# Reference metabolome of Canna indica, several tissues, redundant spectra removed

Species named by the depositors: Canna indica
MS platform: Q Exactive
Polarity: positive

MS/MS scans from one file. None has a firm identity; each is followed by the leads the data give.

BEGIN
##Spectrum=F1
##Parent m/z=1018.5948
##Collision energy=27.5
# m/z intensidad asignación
335.258 100 C21H35O3+
81.071 64 C6H9+
109.102 58 C8H13+
229.143 52 C12H21O4+
659.452 47 C39H63O8+
93.070 44 C7H9+
79.055 43 C6H7+
95.086 40 C7H11+
91.055 31 C7H7+
107.086 28 C8H11+
489.358 27
261.222 21 C18H29O+
85.029 20 C4H5O2+
121.101 20 C9H13+
135.117 17 C10H15+
173.117 17 C9H17O3+
105.070 17 C8H9+
301.165 17 C15H25O6+
119.086 16 C9H11+
399.238 14 C21H35O7+
97.102 14 C7H13+
131.086 13 C10H11+
END
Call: Best ion formula, uncertain: C51H88NO19+.

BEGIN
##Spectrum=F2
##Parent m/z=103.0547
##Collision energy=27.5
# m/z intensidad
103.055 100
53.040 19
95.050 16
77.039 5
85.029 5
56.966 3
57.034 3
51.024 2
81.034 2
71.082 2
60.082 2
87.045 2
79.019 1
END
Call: Composition C8H7+; not identified further.

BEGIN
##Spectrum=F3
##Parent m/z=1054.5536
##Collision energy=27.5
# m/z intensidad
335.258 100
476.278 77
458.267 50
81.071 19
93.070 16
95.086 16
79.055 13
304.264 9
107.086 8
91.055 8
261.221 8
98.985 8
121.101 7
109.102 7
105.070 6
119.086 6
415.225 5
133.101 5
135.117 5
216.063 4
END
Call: By mass alone: 121.101 C9H13+, 119.086 C9H11+, 109.102 C8H13+, 107.086 C8H11+, 105.070 C8H9+, 95.086 C7H11+, 93.070 C7H9+, 91.055 C7H7+, 81.071 C6H9+, 79.055 C6H7+.

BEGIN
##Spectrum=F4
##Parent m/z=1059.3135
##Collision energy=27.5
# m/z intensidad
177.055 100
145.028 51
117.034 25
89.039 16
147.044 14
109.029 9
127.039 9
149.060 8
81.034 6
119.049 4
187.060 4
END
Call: By mass alone: 127.039 C6H7O3+, 109.029 C6H5O2+, 89.039 C7H5+, 81.034 C5H5O+.

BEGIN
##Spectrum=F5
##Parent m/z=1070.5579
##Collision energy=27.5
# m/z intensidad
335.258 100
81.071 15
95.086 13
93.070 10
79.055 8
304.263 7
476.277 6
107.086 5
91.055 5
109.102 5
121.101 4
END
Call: By mass alone: 95.086 C7H11+, 93.070 C7H9+, 81.071 C6H9+, 79.055 C6H7+.

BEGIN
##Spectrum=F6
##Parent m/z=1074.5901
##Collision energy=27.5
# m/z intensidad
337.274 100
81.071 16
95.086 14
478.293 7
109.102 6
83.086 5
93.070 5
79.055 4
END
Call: By mass alone: 109.102 C8H13+, 95.086 C7H11+, 81.071 C6H9+.

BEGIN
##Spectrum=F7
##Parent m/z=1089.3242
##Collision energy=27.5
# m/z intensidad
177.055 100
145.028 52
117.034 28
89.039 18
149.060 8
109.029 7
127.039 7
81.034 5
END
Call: By mass alone: 127.039 C6H7O3+, 109.029 C6H5O2+, 89.039 C7H5+.

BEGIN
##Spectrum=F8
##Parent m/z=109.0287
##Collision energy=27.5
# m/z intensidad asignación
81.034 100 C5H5O+ (loss of CO)
53.039 76 C4H5+ (loss of C2O2)
67.055 49
109.029 35 C6H5O2+ (precursor)
81.071 29
79.055 12
94.042 12
87.005 11
91.055 9
86.007 6
107.050 5
65.039 5 C5H5+ (loss of CO2)
55.055 4
END
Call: [M+H-H2O]+ of C6H6O3; best candidate, uncertain: 5-Hydroxymethyl-2-furancarboxaldehyde, O=Cc1ccc(CO)o1.
Chance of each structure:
5-Hydroxymethyl-2-furancarboxaldehyde, O=Cc1ccc(CO)o1 as [M+H-H2O]+: 0.53
1,4-benzoquinone, O=C1C=CC(=O)C=C1 as [M+H]+: 0.04
not listed: 0.43

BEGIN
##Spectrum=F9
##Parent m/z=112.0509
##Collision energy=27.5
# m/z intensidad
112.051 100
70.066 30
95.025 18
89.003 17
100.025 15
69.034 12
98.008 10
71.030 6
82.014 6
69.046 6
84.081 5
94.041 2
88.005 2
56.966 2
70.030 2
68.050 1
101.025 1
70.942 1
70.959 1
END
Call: Best ion formula, uncertain: C4H6N3O+. This spectrum alone may not be enough to confirm it.

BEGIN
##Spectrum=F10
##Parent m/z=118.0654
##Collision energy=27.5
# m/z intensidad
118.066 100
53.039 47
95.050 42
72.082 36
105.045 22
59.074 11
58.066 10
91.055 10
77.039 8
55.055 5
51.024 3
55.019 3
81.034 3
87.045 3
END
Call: Composition C8H8N+; not identified further.

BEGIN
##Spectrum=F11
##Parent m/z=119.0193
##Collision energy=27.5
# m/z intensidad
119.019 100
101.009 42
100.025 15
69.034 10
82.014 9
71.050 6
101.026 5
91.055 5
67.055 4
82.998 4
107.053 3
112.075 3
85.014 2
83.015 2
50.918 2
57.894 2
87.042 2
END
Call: Likely magnesium adduct ion: MgC2H7O4+.

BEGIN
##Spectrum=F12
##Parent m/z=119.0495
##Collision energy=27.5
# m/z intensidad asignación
91.055 100 C7H7+ (loss of CO)
119.049 31 C8H7O+ (precursor)
65.039 10 C5H5+ (loss of C3H2O)
117.070 4
END
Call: Composition C8H7O+; not identified further.
Chance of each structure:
Phenylacetic acid, O=C(O)Cc1ccccc1 as [M+H-H2O]+: 0.30
4-ethenylidenecyclohexa-2,5-dien-1-one, C=C=C1C=CC(=O)C=C1 as [M+H]+: 0.04
not listed: 0.66

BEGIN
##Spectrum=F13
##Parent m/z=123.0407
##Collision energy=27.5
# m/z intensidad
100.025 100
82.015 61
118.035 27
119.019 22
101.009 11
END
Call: Likely magnesium adduct ion: MgC4H7N2O+.

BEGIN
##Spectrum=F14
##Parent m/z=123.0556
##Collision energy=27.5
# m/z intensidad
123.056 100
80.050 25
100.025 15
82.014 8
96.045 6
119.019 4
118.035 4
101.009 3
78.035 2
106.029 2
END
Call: Likely Nicotinamide, NC(=O)c1cccnc1 (C6H6N2O, [M+H]+).

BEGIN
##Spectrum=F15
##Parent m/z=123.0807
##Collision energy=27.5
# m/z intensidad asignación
123.081 100 C8H11O+ (precursor)
67.055 51 C5H7+ (loss of C3H4O)
95.050 50 C6H7O+ (loss of C2H4)
95.086 44 C7H11+ (loss of CO)
80.050 14
93.070 11 C7H9+ (loss of CH2O)
100.025 11
81.071 10 C6H9+ (loss of C2H2O)
55.055 10 C4H7+ (loss of C4H4O)
79.055 8 C6H7+ (loss of C2H4O)
96.045 6
81.034 5 C5H5O+ (loss of C3H6)
53.040 5 C4H5+ (loss of C4H6O)
82.014 4
108.057 3
118.035 3
105.070 3 C8H9+ (loss of H2O)
105.045 2
91.055 2 C7H7+ (loss of CH4O)
65.039 2 C5H5+ (loss of C3H6O)
END
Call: Ion C8H11O+, likely [M+H]+ of C8H10O; structure open.
